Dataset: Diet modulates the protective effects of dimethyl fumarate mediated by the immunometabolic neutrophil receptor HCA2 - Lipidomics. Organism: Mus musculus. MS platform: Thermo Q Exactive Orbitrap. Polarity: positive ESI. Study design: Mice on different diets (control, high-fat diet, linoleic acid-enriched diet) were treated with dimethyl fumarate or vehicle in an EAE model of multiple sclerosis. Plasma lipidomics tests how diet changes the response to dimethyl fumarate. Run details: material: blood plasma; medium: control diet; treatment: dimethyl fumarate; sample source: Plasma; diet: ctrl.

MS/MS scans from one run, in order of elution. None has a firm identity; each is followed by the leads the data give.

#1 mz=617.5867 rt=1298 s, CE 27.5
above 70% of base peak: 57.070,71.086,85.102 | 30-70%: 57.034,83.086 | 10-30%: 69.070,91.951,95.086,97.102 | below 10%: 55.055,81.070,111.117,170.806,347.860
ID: Small ions: 85.102 C6H13+, 83.086 C6H11+, 71.086 C5H11+, 57.070 C4H9+, 57.034 C3H5O+. Formula candidates: C41H77O3+ (81% of fragment height). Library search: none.

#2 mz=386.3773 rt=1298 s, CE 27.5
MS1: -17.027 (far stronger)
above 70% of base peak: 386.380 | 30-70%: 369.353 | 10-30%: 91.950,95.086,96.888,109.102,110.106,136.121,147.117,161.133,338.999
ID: Losses from the precursor: NH3 to 369.353. Peaks explained: 369.353 C27H45+, 109.102 C8H13+. Tentative composition C27H48N+.

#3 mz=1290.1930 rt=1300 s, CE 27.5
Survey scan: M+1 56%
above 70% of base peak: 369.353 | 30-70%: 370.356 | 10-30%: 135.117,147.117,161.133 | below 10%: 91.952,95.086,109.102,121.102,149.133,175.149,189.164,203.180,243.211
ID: Small ions: 161.133 C12H17+, 149.133 C11H17+, 147.117 C11H15+, 135.117 C10H15+, 109.102 C8H13+. No confident formula. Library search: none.

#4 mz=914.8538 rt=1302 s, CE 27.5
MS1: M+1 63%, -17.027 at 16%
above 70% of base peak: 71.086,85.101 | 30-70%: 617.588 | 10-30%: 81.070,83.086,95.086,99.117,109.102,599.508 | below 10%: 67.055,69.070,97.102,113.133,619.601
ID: Tentative composition C59H112NO5+.

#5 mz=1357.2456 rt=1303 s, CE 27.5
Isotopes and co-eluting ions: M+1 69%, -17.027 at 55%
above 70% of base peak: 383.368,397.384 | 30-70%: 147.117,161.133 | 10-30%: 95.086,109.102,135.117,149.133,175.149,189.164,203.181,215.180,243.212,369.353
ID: Small ions: 161.133 C12H17+, 149.133 C11H17+, 147.117 C11H15+, 135.117 C10H15+, 109.102 C8H13+. No confident formula. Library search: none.

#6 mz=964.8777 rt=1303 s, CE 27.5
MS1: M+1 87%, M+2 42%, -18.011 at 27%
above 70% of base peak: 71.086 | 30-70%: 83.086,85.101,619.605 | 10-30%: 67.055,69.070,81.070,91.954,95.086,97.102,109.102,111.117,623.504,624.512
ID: Small ions: 97.102 C7H13+, 95.086 C7H11+, 85.101 C6H13+, 83.086 C6H11+, 71.086 C5H11+. No confident formula. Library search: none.

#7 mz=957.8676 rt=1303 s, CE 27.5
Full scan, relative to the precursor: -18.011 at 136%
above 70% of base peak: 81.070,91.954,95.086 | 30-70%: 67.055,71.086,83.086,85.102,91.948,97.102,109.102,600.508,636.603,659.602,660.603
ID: Composition C61H114NO6+; not identified further. Likely class: Glycerolipids. What was isolated is the M+1 isotope of that ion.

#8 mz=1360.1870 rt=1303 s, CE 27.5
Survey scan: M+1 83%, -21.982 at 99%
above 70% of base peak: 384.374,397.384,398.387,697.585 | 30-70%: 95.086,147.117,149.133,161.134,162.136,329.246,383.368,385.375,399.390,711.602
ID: Small ions: 161.134 C12H17+, 149.133 C11H17+, 147.117 C11H15+, 95.086 C7H11+. No confident formula. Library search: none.

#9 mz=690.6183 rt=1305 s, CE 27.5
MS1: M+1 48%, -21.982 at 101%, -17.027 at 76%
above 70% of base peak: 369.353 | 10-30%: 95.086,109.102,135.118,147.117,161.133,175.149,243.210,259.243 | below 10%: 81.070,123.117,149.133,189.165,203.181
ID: Likely the lipid CE 20:4 (C47H76O2, [M+NH4]+).

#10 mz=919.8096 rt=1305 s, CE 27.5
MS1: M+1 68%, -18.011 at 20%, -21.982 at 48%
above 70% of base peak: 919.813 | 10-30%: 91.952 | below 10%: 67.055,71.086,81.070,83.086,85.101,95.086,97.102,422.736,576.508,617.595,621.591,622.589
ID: Composition C59H108NaO5+; not identified further. Likely class: Glycerolipids. Another ion of the same compound would help confirm this.

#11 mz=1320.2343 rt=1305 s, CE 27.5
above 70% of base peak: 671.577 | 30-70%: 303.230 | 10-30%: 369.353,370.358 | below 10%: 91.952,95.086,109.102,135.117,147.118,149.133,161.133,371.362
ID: Small ions: 161.133 C12H17+, 149.133 C11H17+, 147.118 C11H15+, 135.117 C10H15+, 95.086 C7H11+. No confident formula. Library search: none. The spectrum may be mixed.

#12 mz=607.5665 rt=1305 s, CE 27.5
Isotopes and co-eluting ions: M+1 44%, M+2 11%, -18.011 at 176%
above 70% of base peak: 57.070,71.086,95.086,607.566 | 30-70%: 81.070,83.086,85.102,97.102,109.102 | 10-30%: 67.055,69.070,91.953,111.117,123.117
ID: Ion C39H75O4+, likely [M+H-H2O]+ of C39H76O5; structure open. Likely class: Glycerolipids.

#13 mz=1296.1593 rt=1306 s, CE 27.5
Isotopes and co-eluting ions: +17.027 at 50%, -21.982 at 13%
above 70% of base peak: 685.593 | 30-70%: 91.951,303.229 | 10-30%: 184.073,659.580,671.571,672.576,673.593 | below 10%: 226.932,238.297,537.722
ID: Tentative composition C88H152NaO4+. Another ion of the same compound would help confirm this. Some main peaks are unassigned, so the spectrum may be mixed.

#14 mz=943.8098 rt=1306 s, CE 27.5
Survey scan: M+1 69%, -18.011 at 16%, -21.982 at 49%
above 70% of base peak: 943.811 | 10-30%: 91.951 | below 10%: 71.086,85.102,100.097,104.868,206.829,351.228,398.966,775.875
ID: Small ions: 85.102 C6H13+, 71.086 C5H11+. No confident formula. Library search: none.

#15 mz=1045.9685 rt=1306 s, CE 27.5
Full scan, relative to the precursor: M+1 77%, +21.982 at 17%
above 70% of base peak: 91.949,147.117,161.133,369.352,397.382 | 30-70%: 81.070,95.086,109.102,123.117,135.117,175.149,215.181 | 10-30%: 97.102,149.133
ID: Small ions: 161.133 C12H17+, 147.117 C11H15+, 135.117 C10H15+, 109.102 C8H13+, 95.086 C7H11+. No confident formula. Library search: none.

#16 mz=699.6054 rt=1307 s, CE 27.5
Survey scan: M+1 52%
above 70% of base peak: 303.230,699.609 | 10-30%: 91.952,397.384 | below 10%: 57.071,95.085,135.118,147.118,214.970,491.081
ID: [M+Na]+ of C47H80O2; probably SE 29:1/18:2, CCCCCC=CCC=CCCCCCCCC(=O)OC1CCC2(C)C(=CCC3C2CCC2(C)C(C(C)CCC(CC)C(C)C)CCC32)C1 or a near isomer. Likely class: Steroids and steroid derivatives.
Candidates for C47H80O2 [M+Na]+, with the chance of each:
  76% SE 29:1/18:2, CCCCCC=CCC=CCCCCCCCC(=O)OC1CCC2(C)C(=CCC3C2CCC2(C)C(C(C)CCC(CC)C(C)C)CCC32)C1
  24% something else

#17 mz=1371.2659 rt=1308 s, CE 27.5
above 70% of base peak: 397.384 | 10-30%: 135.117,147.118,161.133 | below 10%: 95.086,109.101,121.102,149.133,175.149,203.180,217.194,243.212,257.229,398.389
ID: [2M+NH4]+ of C47H80O2; probably SE 29:1/18:2, CCCCCC=CCC=CCCCCCCCC(=O)OC1CCC2(C)C(=CCC3C2CCC2(C)C(C(C)CCC(CC)C(C)C)CCC32)C1 or a near isomer. Likely class: Steroids and steroid derivatives. Another ion of the same compound would help confirm this.

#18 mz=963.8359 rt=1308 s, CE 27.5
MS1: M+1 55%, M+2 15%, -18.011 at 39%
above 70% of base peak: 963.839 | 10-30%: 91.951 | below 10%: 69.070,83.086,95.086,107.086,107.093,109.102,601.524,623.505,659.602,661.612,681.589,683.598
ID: Composition C61H112NaO6+; not identified further. Likely class: Glycerolipids.

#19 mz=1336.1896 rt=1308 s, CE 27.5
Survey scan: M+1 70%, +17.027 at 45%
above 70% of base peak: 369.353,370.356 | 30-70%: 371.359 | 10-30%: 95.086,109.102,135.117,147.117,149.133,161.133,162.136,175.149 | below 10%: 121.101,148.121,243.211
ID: Small ions: 161.133 C12H17+, 147.117 C11H15+, 135.117 C10H15+, 109.102 C8H13+, 95.086 C7H11+. No confident formula. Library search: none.

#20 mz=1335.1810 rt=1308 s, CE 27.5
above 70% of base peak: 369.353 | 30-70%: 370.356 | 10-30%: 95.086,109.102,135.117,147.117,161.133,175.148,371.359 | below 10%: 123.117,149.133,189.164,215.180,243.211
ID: Small ions: 161.133 C12H17+, 147.117 C11H15+, 135.117 C10H15+, 109.102 C8H13+, 95.086 C7H11+. No confident formula. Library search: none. The spectrum may be mixed.

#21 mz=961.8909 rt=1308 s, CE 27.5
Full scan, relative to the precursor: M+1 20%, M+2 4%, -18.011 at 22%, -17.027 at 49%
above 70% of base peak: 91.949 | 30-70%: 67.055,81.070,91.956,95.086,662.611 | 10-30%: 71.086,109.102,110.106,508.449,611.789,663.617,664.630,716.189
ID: Tentative composition C61H118NO6+. What was isolated is the M+1 isotope of that ion.

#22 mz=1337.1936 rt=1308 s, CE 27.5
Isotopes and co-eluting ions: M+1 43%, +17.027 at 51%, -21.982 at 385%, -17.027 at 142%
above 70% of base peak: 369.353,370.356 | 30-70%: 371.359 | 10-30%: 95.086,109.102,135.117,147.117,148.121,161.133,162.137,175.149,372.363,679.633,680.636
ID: Tentative composition C90H155NNaO4+. Another ion of the same compound would help confirm this.

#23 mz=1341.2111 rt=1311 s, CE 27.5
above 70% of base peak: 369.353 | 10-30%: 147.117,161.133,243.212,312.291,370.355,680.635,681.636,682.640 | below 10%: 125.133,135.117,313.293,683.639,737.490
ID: Tentative composition C90H159NNaO4+. Another ion of the same compound would help confirm this. The spectrum may be mixed.

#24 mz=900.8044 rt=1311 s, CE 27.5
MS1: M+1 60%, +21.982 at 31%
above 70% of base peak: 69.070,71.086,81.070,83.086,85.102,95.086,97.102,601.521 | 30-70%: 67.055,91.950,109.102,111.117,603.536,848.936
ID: Tentative composition C57H106NO6+. This scan alone may not settle the call.

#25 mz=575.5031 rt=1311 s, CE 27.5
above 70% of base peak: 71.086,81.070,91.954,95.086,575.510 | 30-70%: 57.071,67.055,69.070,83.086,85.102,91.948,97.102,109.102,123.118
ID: Main product ions: 95.086 C7H11+, 81.070 C6H9+, 71.086 C5H11+, 57.071 C4H9+. Ion C37H67O4+, likely [M+H-H2O]+ of C37H68O5; structure open. Likely class: Glycerolipids.

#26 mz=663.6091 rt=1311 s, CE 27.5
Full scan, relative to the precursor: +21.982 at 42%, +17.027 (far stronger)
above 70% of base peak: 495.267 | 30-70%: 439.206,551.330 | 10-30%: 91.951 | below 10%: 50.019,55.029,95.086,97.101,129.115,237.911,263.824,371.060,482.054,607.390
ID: Small ions: 97.101 C7H13+, 95.086 C7H11+, 55.029 C2H3N2+. No confident formula. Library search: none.

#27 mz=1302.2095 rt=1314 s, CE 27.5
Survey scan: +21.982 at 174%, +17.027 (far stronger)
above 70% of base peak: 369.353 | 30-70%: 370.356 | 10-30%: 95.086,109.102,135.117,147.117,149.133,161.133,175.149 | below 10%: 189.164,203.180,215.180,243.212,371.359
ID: Fragment formulas: 369.353 C27H45+, 175.149 C13H19+, 161.133 C12H17+, 147.117 C11H15+, 135.117 C10H15+, 109.102 C8H13+. Tentative composition C90H157O4+.

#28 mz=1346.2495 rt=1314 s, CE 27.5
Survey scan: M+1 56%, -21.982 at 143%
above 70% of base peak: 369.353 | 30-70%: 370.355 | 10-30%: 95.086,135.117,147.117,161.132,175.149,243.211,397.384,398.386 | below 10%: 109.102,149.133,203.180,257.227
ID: Small ions: 161.132 C12H17+, 147.117 C11H15+, 135.117 C10H15+, 109.102 C8H13+, 95.086 C7H11+. No confident formula. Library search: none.

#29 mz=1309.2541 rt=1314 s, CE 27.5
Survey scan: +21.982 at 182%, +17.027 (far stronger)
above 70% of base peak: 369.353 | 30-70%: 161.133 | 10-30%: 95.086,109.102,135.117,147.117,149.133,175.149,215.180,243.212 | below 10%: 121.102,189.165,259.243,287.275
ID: Small ions: 161.133 C12H17+, 147.117 C11H15+, 135.117 C10H15+, 109.102 C8H13+, 95.086 C7H11+. No confident formula. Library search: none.
